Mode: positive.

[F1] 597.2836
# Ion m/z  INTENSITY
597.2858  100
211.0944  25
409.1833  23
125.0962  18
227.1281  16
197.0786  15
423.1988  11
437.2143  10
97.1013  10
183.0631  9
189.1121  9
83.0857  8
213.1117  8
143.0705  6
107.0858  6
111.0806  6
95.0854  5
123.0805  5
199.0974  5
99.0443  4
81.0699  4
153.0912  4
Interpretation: Small ions: 143.0705 C7H11O3+, 111.0806 C7H11O+, 107.0858 C8H11+, 99.0443 C5H7O2+, 97.1013 C7H13+, 95.0854 C7H11+, 83.0857 C6H11+, 81.0699 C6H9+. No confident formula. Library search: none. Observed at 4.6 min.

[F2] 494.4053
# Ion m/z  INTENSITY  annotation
494.4079  100  precursor
300.2893  36  C18H38NO2+ loss of C8H18O5
344.3164  34  C20H42NO3+ loss of C6H14O4
256.2635  23  C16H34NO+
388.3426  22  C22H46NO4+ loss of C4H10O3
89.0598  20
70.0655  9  C4H8N+
133.0861  9
432.3688  8  C24H50NO5+ loss of C2H6O2
88.0758  4  C4H10NO+
146.1178  4  C7H16NO2+
107.0855  4  C8H11+
86.0966  4  C5H12N+
476.3943  4  C26H54NO6+ loss of H2O
114.0915  3  C6H12NO+
125.0963  3
238.2536  3  C16H32N+
102.0916  3  C5H12NO+
132.1020  3  C6H14NO2+
57.0705  3  C4H9+
314.2672  3
99.0442  3  C5H7O2+
Interpretation: Ion C26H56NO7+, likely [M+H]+ of C26H55NO7; structure open. This scan alone may not settle the call. Observed at 4.6 min.

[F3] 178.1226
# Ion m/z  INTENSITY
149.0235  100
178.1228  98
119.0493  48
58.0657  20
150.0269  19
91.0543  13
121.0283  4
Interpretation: Ion C11H16NO+, likely [M]+ of C11H16NO; structure open. Observed at 4.6 min.

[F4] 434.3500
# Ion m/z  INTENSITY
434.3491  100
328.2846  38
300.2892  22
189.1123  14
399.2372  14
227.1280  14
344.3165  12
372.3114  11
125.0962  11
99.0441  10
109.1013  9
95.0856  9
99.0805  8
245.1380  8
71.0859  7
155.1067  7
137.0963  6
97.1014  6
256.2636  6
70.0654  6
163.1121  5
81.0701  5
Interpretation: Small ions: 163.1121 C11H15O+, 155.1067 C9H15O2+, 137.0963 C9H13O+, 109.1013 C8H13+, 99.0805 C6H11O+, 99.0441 C5H7O2+, 97.1014 C7H13+, 95.0856 C7H11+, 81.0701 C6H9+, 71.0859 C5H11+, 70.0654 C4H8N+. No confident formula. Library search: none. Observed at 4.6 min.

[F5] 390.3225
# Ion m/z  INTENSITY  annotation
390.3218  100  precursor
256.2635  53  C16H34NO+ loss of C5H10O4
328.2846  16  C19H38NO3+ loss of C2H6O2
281.2110  16
149.0235  12
88.0759  11  C4H10NO+
300.2892  10  C18H38NO2+ loss of C3H6O3
263.2006  9
102.0914  6  C5H12NO+
355.2489  6
71.0859  5  C5H11+
155.1067  5  C9H15O2+
70.0655  5  C4H8N+
57.0704  4  C4H9+
99.0442  4  C5H7O2+
372.3121  4  C21H42NO4+ loss of H2O
95.0857  3  C7H11+
151.1118  3  C10H15O+
109.1014  3  C8H13+
99.0806  3  C6H11O+
257.2664  3
81.0701  3  C6H9+
Interpretation: Best ion formula, uncertain: C21H44NO5+. Observed at 4.6 min.

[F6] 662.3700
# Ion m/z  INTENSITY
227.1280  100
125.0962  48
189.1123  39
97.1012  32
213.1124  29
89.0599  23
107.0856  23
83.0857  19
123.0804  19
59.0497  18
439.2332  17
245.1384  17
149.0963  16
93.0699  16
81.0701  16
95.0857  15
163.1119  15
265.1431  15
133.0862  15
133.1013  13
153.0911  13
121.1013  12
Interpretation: Small ions: 163.1119 C11H15O+, 149.0963 C10H13O+, 133.1013 C10H13+, 133.0862 C6H13O3+, 107.0856 C8H11+, 97.1012 C7H13+, 95.0857 C7H11+, 93.0699 C7H9+, 89.0599 C4H9O2+, 83.0857 C6H11+, 81.0701 C6H9+, 59.0497 C3H7O+. Formula candidates: C39H52NO8+ (100% of fragment height). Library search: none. Observed at 4.6 min.

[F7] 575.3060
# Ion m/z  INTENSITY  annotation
227.1280  100  C12H19O4+
125.0962  50
213.1123  42  C11H17O4+
189.1122  41  C9H17O4+
97.1013  31  C7H13+
83.0857  29  C6H11+
387.2016  27  C19H31O8+ loss of C9H16O4
175.0966  23  C8H15O4+
143.0704  20  C7H11O3+
111.0805  17  C7H11O+
199.0965  15  C10H15O4+
401.2173  15  C20H33O8+ loss of C8H14O4
153.0911  15  C9H13O2+
383.2068  13  C20H31O7+ loss of C8H16O5
369.1910  13  C19H29O7+
245.1383  12  C12H21O5+
415.2328  11  C21H35O8+ loss of C7H12O4
139.0754  11  C8H11O2+
157.0861  10  C8H13O3+
107.0856  9  C8H11+
171.1016  9  C9H15O3+
55.0548  9  C4H7+
Interpretation: Best ion formula, uncertain: C28H47O12+. Observed at 4.6 min.

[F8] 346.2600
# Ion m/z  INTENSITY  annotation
212.2375  100  C14H30N+ loss of C4H6O5
293.2108  81  C18H29O3+ loss of 2 H2O + NH3
265.2164  61  C17H29O2+ loss of CH7NO3
311.2213  44  C18H31O4+ loss of H2O + NH3
95.0856  26  C7H11+
109.1013  24  C8H13+
81.0702  21  C6H9+
99.0805  19  C6H11O+
125.0963  18
139.1117  18  C9H15O+
275.2004  16  C18H27O2+ loss of H9NO3
93.0700  15  C7H9+
123.0805  15
107.0856  13  C8H11+
121.1013  13
67.0546  12  C5H7+
189.1124  12  C9H17O4+ loss of C9H19NO
155.1068  12  C9H15O2+ loss of C9H21NO3
71.0859  12  C5H11+
97.1013  12  C7H13+
153.0912  11  C9H13O2+ loss of C9H23NO3
99.0442  11  C5H7O2+
Interpretation: Best ion formula, uncertain: C18H36NO5+. This scan alone may not settle the call. Observed at 4.6 min.

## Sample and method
Sample origin: Homo sapiens
Instrument: Q Exactive
Preparation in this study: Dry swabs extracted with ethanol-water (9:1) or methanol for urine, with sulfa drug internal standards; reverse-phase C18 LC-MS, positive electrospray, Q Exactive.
This injection: extract: ethanol-water (9:1); clinical group: healthy; method: C18 positive ESI, Q Exactive; material: vagina
Data set: Amerindians UrbanizationGradient
